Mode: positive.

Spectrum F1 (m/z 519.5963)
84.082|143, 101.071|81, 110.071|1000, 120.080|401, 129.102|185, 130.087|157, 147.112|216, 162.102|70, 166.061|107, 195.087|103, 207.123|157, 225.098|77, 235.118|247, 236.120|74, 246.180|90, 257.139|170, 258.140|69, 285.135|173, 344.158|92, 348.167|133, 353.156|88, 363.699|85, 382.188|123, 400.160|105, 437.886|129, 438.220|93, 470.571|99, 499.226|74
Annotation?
Unassigned. Retention 3.0 min.

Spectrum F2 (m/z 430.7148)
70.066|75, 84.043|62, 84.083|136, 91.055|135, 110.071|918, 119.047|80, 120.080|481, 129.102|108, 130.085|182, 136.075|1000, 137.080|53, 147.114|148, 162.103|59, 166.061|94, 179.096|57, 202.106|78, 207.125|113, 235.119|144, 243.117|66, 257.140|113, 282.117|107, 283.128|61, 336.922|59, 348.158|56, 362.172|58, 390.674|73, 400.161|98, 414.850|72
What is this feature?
No annotation. Retention 3.1 min.

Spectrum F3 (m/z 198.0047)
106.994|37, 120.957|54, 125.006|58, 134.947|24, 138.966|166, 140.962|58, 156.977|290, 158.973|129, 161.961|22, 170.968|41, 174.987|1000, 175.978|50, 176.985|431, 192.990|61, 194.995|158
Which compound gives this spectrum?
Likely inorganic or metal-containing ion. Retention 3.2 min.

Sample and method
Sample origin: Mus musculus
Mass spectrometer: impact
Preparation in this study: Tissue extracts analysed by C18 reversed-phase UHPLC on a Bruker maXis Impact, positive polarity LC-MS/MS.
Method: C18 RP-UHPLC positive maXis Impact
Material: vagina
Treatment: Candida colonization
